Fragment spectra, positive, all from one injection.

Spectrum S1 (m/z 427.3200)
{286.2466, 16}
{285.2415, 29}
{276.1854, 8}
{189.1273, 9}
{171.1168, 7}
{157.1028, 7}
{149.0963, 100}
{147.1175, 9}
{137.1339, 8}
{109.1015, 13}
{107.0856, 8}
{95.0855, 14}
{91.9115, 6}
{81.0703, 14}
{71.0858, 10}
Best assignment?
Tentative composition C28H43O3+. Confidence 0.74. It comes off at 5.5 min.
Structure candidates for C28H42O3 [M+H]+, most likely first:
0.19 5,8-Epidioxyergosta-6,9(11),22-trien-3-ol, CC(C)C(C)C=CC(C)C1CCC2C34C=CC5(CC(O)CCC5(C)C3=CCC12C)OO4
0.81 not listed
Assigned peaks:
m/z 71.0858 C5H11+
m/z 81.0703 C6H9+
m/z 95.0855 C7H11+
m/z 107.0856 C8H11+
m/z 109.1015 C8H13+
m/z 147.1175 C11H15+
m/z 149.0963 C10H13O+
m/z 171.1168 C13H15+
m/z 189.1273 C13H17O+
m/z 285.2415 C17H33O3+ loss of C11H10

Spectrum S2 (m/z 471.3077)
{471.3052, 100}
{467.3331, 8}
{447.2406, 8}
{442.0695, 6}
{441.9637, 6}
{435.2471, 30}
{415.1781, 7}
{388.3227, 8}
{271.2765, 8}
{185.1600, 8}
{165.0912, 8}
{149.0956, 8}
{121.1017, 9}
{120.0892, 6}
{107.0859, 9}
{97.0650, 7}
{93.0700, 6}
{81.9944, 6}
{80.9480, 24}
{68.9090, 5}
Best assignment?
Small ions: 121.1017 C9H13+, 107.0859 C8H11+, 97.0650 C6H9O+, 93.0700 C7H9+. Formula: undetermined. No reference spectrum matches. It comes off at 5.4 min.

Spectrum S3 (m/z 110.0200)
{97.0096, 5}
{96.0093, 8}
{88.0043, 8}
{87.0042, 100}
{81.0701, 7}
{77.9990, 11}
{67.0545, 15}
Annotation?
Formula: undetermined. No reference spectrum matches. It comes off at 5.4 min.

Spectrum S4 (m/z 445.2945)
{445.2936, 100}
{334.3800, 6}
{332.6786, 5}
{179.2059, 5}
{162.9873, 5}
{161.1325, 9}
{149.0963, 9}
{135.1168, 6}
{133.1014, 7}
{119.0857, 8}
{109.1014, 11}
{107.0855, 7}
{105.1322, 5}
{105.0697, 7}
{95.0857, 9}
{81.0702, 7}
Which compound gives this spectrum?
Tentative composition C27H41O5+. Confidence 0.90. It comes off at 5.2 min.
Structure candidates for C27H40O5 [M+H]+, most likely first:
0.13 CC1COC2(OC3CC4C5CCC6CC(O)CCC6(C)C5CC(=O)C4(C)C3C2C)C(=O)C1
0.07 12-deacetoxy-21-acetoxyscalarin, CC(=O)OCC1(C)CCCC2(C)C1CCC1(C)C3CC=C4C(=O)OC(O)C4C3(C)CCC21
0.80 not listed
Assigned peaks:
m/z 81.0702 C6H9+
m/z 95.0857 C7H11+
m/z 105.0697 C8H9+
m/z 107.0855 C8H11+
m/z 109.1014 C8H13+
m/z 119.0857 C9H11+
m/z 133.1014 C10H13+
m/z 135.1168 C10H15+
m/z 149.0963 C10H13O+
m/z 161.1325 C12H17+
m/z 445.2936 C27H41O5+ (precursor)

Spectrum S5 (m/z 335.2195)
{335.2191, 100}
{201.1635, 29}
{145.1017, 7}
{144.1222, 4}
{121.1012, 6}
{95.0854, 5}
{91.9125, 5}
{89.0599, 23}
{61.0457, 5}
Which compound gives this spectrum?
Tentative composition C18H32NaO4+. Confidence 0.62. It comes off at 5.4 min.
Assigned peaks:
m/z 95.0854 C7H11+
m/z 121.1012 C9H13+
m/z 145.1017 C11H13+ loss of C7H19NaO4
m/z 201.1635 C15H21+ loss of C3H11NaO4
m/z 335.2191 C18H32NaO4+ (precursor)

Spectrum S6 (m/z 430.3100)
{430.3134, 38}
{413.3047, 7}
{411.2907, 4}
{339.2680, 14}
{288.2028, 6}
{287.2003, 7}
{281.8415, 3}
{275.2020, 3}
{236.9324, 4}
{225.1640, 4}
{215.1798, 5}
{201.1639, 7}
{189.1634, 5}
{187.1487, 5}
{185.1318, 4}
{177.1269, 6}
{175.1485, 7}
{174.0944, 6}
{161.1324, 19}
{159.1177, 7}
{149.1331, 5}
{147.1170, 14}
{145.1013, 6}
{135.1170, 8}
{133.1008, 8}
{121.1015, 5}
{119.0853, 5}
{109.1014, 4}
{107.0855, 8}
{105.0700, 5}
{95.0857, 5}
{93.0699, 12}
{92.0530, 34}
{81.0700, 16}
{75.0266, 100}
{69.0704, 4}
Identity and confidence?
Small ions: 161.1324 C12H17+, 147.1170 C11H15+, 145.1013 C11H13+, 135.1170 C10H15+, 133.1008 C10H13+, 119.0853 C9H11+, 107.0855 C8H11+, 93.0699 C7H9+, 81.0700 C6H9+. Formula: undetermined. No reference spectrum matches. It comes off at 5.3 min.

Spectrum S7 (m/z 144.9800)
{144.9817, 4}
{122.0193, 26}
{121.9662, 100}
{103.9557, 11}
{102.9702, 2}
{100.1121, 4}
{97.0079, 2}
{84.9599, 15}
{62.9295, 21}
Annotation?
Likely inorganic or metal-containing ion. Confidence 0.80. It comes off at 5.5 min.

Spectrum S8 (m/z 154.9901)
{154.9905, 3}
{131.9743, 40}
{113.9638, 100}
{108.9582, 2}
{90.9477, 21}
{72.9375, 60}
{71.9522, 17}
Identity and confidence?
Likely inorganic or metal-containing ion. Confidence 0.80. It comes off at 5.5 min.

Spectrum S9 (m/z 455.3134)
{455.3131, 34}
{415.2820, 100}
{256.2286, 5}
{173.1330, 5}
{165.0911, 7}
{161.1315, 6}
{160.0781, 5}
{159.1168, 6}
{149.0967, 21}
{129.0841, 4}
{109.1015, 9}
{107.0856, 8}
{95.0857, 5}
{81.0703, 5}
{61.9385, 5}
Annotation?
Tentative composition C27H44NaO4+. A better scan would help confirm this. Confidence 0.69. It comes off at 5.3 min.
Structure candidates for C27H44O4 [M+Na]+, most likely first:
0.20 Calcitetrol, C=C1C(=CC=C2CCCC3(C)C2CCC3C(C)CCC(O)C(C)(C)O)CC(O)CC1O
0.80 not listed
Assigned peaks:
m/z 81.0703 C6H9+
m/z 95.0857 C7H11+
m/z 107.0856 C8H11+
m/z 109.1015 C8H13+
m/z 149.0967 C10H13O+
m/z 159.1168 C12H15+
m/z 165.0911 C10H13O2+
m/z 173.1330 C13H17+
m/z 415.2820 C24H40NaO4+ loss of C3H4
m/z 455.3131 C27H44NaO4+ (precursor)

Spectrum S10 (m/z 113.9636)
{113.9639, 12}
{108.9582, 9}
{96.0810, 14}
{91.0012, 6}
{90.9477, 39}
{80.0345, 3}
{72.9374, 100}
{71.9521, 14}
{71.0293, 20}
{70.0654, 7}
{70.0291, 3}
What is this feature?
Reads as iron adduct ion (FeC2H4NO+). Confidence 0.97. It comes off at 5.3 min.

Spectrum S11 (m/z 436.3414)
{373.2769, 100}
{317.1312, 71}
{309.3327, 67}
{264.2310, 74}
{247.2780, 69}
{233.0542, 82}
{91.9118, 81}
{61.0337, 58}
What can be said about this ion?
Tentative composition C26H46NO4+. It comes off at 5.4 min.

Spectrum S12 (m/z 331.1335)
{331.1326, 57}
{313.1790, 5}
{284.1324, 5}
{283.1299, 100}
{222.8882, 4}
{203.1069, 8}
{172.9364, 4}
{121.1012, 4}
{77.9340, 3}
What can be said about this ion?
Mass differences fit CH4S to 283.1299. Tentative formulas, best first: C17H24NaO3S+ (59% of fragment height). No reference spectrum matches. It comes off at 5.3 min.

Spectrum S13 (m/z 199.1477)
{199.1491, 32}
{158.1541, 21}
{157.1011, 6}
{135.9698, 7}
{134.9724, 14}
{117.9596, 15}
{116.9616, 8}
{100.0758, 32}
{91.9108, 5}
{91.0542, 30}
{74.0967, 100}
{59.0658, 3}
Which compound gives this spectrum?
Composition C15H19+; not identified further. A better scan would help confirm this. Some main peaks are unassigned, so the spectrum may be mixed. It comes off at 5.3 min.

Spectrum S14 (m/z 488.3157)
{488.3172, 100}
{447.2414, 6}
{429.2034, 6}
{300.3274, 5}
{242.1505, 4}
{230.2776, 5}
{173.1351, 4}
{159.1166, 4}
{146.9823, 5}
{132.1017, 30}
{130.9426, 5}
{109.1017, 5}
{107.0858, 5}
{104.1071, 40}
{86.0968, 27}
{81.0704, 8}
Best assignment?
C27H47NNaO3S+; most likely C27H47NO3S as [M+Na]+. No structure assigned. This ion alone may not settle the call. Confidence 0.79. It comes off at 5.3 min.
Assigned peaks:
m/z 81.0704 C6H9+
m/z 86.0968 C5H12N+
m/z 104.1071 C5H14NO+
m/z 107.0858 C8H11+
m/z 109.1017 C8H13+
m/z 132.1017 C6H14NO2+
m/z 159.1166 C12H15+
m/z 173.1351 C10H21S+
m/z 300.3274 C19H42NO+ loss of C8H5NaO2S
m/z 488.3172 C27H47NNaO3S+ (precursor)

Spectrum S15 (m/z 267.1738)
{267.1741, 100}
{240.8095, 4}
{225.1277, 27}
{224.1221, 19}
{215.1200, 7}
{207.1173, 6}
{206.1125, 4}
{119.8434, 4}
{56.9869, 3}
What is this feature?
Tentative composition C19H23O+. A better scan would help confirm this. It comes off at 5.3 min.

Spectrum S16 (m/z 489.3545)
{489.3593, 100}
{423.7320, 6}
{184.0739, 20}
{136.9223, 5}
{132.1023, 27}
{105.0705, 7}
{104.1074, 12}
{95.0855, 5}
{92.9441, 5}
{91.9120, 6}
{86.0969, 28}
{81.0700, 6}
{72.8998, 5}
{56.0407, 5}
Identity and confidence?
Small ions: 132.1023 C6H14NO2+, 105.0705 C8H9+, 104.1074 C5H14NO+, 95.0855 C7H11+, 86.0969 C5H12N+, 81.0700 C6H9+. Tentative formulas, best first: C25H49N2O7+ (65% of fragment height). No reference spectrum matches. It comes off at 5.3 min.

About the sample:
Species: Rattus norvegicus
Mass spectrometer: Q Exactive
Study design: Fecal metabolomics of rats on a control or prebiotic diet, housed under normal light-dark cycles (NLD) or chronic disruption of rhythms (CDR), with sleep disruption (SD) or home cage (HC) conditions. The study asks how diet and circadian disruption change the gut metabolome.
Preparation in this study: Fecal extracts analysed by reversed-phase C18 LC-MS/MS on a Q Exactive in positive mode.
Material: feces
Treatment: prebiotic diet
Setting: normal light-dark cycle
Dataset: ONR Primary - Rat - fecal
